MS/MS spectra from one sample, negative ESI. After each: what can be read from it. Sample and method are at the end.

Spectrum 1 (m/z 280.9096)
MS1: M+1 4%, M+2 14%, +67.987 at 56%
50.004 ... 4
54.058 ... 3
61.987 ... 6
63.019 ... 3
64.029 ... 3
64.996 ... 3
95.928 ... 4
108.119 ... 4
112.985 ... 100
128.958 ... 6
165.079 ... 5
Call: Reads as inorganic or metal-containing ion. Elutes at 3056 s. Energy setting: 30.

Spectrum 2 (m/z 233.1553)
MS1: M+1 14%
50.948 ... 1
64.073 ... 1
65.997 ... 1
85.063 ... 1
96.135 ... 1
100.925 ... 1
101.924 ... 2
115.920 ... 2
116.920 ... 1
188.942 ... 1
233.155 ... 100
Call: Reads as inorganic or metal-containing ion. A better scan would help confirm this. Elutes at 3060 s. Energy setting: 30.

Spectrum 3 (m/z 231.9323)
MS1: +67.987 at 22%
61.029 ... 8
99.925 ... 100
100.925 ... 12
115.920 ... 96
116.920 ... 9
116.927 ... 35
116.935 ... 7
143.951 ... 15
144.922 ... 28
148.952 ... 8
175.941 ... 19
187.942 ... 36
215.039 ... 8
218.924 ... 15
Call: Reads as inorganic or metal-containing ion. Elutes at 3064 s. Energy setting: 30.

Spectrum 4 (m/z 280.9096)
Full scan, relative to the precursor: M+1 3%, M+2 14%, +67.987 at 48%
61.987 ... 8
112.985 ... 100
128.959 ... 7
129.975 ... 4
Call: Reads as inorganic or metal-containing ion. Elutes at 3072 s. Energy setting: 30.

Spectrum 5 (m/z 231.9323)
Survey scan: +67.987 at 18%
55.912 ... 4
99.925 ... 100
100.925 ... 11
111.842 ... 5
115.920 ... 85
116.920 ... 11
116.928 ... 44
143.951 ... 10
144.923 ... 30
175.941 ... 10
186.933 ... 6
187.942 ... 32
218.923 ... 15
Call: Reads as inorganic or metal-containing ion. Elutes at 3083 s. Energy setting: 30.

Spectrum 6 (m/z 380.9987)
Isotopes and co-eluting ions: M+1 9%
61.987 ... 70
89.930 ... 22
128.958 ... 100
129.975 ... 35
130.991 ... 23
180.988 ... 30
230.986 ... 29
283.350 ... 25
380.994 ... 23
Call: Reads as inorganic or metal-containing ion. Elutes at 3086 s. Energy setting: 30.

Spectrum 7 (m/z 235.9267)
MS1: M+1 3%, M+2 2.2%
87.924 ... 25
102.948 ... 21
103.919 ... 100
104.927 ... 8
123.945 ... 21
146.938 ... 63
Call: Reads as inorganic or metal-containing ion. Elutes at 3088 s. Energy setting: 30.

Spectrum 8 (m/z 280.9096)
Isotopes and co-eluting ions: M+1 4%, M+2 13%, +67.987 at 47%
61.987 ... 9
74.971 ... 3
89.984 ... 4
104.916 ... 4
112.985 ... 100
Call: Reads as inorganic or metal-containing ion. Elutes at 3088 s. Energy setting: 30.

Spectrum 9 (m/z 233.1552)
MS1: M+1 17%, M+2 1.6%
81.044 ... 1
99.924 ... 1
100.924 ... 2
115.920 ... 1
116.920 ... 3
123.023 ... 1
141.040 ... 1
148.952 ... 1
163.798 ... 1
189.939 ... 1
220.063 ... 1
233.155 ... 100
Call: Reads as inorganic or metal-containing ion. A better scan would help confirm this. Elutes at 3092 s. Energy setting: 30.

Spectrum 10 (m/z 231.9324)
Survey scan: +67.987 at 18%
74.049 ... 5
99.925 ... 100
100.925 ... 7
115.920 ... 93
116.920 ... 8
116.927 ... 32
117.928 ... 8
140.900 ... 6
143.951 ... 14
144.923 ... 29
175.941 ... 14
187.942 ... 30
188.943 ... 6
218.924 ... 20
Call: Reads as inorganic or metal-containing ion. Elutes at 3098 s. Energy setting: 30.

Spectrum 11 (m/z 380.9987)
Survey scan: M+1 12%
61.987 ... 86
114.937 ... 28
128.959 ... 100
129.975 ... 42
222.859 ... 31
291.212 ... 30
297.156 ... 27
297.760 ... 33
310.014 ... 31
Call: Reads as inorganic or metal-containing ion. Elutes at 3105 s. Energy setting: 30.

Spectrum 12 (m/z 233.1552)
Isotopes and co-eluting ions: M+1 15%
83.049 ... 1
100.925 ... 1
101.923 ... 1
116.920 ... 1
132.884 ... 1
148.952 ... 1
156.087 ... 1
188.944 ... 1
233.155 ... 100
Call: Reads as inorganic or metal-containing ion. A better scan would help confirm this. Elutes at 3108 s. Energy setting: 30.

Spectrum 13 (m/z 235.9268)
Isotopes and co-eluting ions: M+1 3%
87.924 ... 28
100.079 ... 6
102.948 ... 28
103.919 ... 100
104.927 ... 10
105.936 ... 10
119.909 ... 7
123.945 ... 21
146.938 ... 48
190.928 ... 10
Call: Reads as inorganic or metal-containing ion. Elutes at 3122 s. Energy setting: 30.

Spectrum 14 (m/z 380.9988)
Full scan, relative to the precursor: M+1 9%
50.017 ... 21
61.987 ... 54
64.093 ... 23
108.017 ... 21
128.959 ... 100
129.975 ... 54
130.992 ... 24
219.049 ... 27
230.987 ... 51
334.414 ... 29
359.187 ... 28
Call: Reads as inorganic or metal-containing ion. Elutes at 3122 s. Energy setting: 30.

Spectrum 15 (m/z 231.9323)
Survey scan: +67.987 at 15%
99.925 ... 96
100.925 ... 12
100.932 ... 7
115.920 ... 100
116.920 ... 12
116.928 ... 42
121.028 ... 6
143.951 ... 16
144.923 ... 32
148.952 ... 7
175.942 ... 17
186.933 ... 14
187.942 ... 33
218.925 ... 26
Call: Reads as inorganic or metal-containing ion. Elutes at 3130 s. Energy setting: 30.

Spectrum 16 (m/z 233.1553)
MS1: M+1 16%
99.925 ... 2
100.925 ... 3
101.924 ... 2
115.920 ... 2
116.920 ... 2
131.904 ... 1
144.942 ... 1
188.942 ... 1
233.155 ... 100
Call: Reads as inorganic or metal-containing ion. Elutes at 3141 s. Energy setting: 30.

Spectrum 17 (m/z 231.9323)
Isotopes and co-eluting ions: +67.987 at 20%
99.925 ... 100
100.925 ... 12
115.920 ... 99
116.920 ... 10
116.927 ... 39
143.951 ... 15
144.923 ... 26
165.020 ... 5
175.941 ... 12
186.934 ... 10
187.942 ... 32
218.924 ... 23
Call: Reads as inorganic or metal-containing ion. Elutes at 3146 s. Energy setting: 30.

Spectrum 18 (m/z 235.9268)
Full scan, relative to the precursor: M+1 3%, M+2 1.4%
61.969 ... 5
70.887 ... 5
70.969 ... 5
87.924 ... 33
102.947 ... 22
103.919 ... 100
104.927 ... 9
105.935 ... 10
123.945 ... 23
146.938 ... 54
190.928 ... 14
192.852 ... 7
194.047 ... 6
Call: Reads as inorganic or metal-containing ion. Elutes at 3154 s. Energy setting: 30.

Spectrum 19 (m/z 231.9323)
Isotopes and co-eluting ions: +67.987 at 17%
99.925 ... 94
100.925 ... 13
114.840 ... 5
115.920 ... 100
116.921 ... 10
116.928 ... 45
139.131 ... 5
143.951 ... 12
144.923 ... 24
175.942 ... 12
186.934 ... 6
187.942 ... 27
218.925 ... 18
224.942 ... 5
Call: Reads as inorganic or metal-containing ion. Elutes at 3161 s. Energy setting: 30.

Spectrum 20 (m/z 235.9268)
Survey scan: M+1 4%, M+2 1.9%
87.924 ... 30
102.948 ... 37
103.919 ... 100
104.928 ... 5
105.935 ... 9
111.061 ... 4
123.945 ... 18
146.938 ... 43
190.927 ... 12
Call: Reads as inorganic or metal-containing ion. Elutes at 3171 s. Energy setting: 30.

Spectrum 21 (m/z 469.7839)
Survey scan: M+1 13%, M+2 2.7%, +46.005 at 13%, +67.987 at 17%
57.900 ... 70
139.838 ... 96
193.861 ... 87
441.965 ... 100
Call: Reads as inorganic or metal-containing ion. Elutes at 3171 s. Energy setting: 30.

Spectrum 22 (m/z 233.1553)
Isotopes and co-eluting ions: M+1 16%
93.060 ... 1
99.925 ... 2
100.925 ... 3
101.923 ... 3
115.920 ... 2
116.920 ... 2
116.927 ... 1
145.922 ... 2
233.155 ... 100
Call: Reads as inorganic or metal-containing ion. Elutes at 3173 s. Energy setting: 30.

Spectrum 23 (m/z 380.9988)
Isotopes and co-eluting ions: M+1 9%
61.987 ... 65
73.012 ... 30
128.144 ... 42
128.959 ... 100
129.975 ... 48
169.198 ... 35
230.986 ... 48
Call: Reads as inorganic or metal-containing ion. Elutes at 3177 s. Energy setting: 30.

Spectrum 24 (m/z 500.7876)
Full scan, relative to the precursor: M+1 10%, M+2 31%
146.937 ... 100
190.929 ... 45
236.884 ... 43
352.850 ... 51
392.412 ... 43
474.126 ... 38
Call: Reads as inorganic or metal-containing ion. Elutes at 3188 s. Energy setting: 30.

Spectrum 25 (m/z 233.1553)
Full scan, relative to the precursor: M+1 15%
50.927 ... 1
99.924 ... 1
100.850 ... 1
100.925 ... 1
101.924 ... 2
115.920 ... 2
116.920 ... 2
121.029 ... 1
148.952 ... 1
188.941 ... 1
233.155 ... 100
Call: Reads as inorganic or metal-containing ion. Elutes at 3190 s. Energy setting: 30.

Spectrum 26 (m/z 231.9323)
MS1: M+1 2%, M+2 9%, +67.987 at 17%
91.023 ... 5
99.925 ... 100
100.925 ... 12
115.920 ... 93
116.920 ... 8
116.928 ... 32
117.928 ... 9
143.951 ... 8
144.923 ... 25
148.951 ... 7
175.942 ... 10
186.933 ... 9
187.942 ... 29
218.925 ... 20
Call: Reads as inorganic or metal-containing ion. Elutes at 3195 s. Energy setting: 30.

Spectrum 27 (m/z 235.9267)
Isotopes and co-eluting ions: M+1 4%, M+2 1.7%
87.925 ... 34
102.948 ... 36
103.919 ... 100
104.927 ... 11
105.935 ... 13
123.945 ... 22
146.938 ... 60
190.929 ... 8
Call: Reads as inorganic or metal-containing ion. Elutes at 3203 s. Energy setting: 30.

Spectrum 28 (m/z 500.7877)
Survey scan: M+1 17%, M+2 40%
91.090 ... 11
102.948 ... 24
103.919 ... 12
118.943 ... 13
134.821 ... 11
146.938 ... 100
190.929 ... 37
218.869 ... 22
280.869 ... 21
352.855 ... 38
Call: Reads as inorganic or metal-containing ion. Elutes at 3209 s. Energy setting: 30.

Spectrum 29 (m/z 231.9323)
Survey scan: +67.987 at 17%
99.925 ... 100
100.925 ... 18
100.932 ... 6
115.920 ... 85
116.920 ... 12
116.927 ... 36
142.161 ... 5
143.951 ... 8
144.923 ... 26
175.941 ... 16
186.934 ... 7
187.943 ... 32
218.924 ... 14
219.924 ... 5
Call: Reads as inorganic or metal-containing ion. Elutes at 3211 s. Energy setting: 30.

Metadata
Study organism: Reticulitermes speratus
Acquired on: Q Exactive
This injection: isolate: QF_MT548; organism: Reticulitermes speratus; tissue: Queen food
